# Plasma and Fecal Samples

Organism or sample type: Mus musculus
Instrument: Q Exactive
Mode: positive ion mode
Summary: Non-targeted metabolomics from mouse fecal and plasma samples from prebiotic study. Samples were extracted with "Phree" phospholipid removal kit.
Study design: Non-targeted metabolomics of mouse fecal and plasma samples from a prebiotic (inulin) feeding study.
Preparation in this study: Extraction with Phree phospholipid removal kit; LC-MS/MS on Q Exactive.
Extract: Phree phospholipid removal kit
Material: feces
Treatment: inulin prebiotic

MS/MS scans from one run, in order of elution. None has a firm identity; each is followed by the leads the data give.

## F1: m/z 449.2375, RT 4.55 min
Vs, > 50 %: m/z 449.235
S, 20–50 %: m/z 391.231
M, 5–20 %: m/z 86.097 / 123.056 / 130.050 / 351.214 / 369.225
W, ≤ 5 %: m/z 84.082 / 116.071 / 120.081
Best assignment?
Low-mass fragments fit 130.050 C5H8NO3+, 120.081 C8H10N+, 116.071 C5H10NO2+, 86.097 C5H12N+, 84.082 C5H10N+. Commonly read as 86.097 (leucine or isoleucine immonium), 84.082 (lysine or pipecolate immonium), though other structures fit. No confident formula. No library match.

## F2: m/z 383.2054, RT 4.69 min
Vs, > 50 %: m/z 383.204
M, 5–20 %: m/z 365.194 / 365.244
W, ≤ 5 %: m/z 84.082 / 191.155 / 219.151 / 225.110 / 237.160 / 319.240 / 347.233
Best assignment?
Neutral losses: H2O to 365.194. Tentative composition C18H32NaO7+. Another ion of the same compound would help confirm this.

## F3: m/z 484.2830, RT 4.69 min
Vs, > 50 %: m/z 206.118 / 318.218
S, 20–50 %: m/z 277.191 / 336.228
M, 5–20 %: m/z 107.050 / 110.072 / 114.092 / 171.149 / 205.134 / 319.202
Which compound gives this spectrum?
Tentatively CC(=O)NCCCCN(CCCNC(=O)CCc1ccc(O)cc1)C(=O)CCc1ccc(O)cc1 (C27H37N3O5, [M+H]+). Class: Phenols. Estimated probability 0.66.
Ranked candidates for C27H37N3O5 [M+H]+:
CC(=O)NCCCCN(CCCNC(=O)CCc1ccc(O)cc1)C(=O)CCc1ccc(O)cc1 (0.66)
something else (0.34)

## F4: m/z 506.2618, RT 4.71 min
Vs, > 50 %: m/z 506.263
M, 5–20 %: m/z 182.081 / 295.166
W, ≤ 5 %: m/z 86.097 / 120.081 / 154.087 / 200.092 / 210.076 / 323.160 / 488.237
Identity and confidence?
Tentatively CC(=O)NCCCCN(CCCNC(=O)CCc1ccc(O)cc1)C(=O)CCc1ccc(O)cc1 (C27H37N3O5, [M+Na]+). Another ion of the same compound would help confirm this. Estimated probability 0.60.

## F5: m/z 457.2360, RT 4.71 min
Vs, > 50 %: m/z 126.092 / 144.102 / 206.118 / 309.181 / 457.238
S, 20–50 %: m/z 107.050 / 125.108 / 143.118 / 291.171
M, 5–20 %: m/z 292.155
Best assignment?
Low-mass fragments fit 125.108 C7H13N2+, 107.050 C7H7O+. Tentative formulas, best first: C22H37N2O6S+ (90% of fragment height); C25H33N2O6+ (86% of fragment height). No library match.

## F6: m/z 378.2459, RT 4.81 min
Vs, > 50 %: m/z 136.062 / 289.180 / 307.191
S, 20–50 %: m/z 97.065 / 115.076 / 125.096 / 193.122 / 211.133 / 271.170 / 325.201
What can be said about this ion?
Low-mass fragments fit 115.076 C6H11O2+, 97.065 C6H9O+. No confident formula. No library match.

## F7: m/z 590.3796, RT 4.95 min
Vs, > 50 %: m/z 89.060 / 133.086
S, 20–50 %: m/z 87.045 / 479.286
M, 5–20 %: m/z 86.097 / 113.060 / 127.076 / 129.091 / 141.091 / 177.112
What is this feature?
C26H56NO13+; most likely C26H52O13 as [M+NH4]+. No structure assigned. Estimated probability 0.90.
Ranked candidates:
CC(C)(C)OC(=O)COCCOCCOCCOCCOCCOCCOCCOCCOCCOCCO as [M+NH4]+ (0.19)
NCCOCCOCCOCCOCCOCCOCCOCCOCCOCCOCCOCCOCCO as [M+H]+ (0.07)
CCOCCOCCOCCOCCOCCOCCOCCOCCOCCOCCOCCC(=O)OC as [M+NH4]+ (0.05)
OCCOCCOCCOCCOCCOCCNCCOCCOCCOCCOCCOCCOCCO as [M+H]+ (0.04)
C1COCCOCCOCCOCCOCCOCCOCCOCCOCCOCCOCCOCCO1 as [M+NH4]+ (0.04)
something else (0.61)

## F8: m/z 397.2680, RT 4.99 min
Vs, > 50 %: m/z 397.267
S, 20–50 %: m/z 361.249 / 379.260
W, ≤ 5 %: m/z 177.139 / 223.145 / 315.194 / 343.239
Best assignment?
Neutral losses: H2O to 379.260. Tentative formulas, best first: C21H37N2O5+ (96% of fragment height). Top candidate: [M+H]+ of C21H36N2O5. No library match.

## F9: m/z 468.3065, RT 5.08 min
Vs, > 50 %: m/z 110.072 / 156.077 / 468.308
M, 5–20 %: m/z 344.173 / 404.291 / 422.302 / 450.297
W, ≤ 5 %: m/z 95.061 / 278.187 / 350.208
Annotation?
Neutral losses: H2O to 450.297, CH2O2 + H2O to 404.291. C24H42N3O6+; most likely C24H41N3O6 as [M+H]+. No structure assigned. Class: Carboxylic acids and derivatives. This scan alone may not settle the call. Estimated probability 0.89.

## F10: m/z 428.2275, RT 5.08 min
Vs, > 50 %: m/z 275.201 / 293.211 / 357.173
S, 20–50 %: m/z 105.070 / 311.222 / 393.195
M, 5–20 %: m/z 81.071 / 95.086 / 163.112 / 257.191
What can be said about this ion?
Low-mass fragments fit 105.070 C8H9+, 95.086 C7H11+, 81.071 C6H9+. No confident formula. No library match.

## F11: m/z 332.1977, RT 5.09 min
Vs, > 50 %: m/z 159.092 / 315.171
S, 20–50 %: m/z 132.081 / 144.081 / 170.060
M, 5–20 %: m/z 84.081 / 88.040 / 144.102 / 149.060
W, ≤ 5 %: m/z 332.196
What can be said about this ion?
Neutral losses: NH3 to 315.171. Likely COC(=O)C(CC(C)C)NC(=O)C(N)Cc1c[nH]c2ccccc12 or a close isomer (C18H25N3O3, [M+H]+). Class: Carboxylic acids and derivatives. Estimated probability 0.74.
Ranked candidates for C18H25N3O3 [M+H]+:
COC(=O)C(CC(C)C)NC(=O)C(N)Cc1c[nH]c2ccccc12 (0.74)
something else (0.26)

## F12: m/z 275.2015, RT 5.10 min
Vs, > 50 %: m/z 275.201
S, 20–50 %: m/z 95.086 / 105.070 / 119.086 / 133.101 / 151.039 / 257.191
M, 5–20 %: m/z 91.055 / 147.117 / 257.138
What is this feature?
Neutral losses: H2O to 257.191. The ion is C18H27O2+. Estimated probability 1.00.

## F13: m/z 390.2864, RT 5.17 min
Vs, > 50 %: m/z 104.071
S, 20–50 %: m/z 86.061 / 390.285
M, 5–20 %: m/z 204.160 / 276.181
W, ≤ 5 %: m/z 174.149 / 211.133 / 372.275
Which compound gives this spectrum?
Tentative composition C20H40NO6+. Another ion of the same compound would help confirm this. Estimated probability 0.69.

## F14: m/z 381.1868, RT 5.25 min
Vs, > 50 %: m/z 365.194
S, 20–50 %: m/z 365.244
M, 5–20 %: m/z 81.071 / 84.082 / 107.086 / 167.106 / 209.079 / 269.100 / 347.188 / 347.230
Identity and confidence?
Low-mass fragments fit 107.086 C8H11+, 84.082 C5H10N+, 81.071 C6H9+. No confident formula. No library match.

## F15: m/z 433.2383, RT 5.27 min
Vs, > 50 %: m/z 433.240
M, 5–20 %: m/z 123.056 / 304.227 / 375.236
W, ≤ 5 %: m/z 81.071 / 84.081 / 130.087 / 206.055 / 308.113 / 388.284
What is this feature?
Low-mass fragments fit 130.087 C6H12NO2+, 84.081 C5H10N+, 81.071 C6H9+. Commonly read as 84.081 (lysine or pipecolate immonium), though other structures fit. No confident formula. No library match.
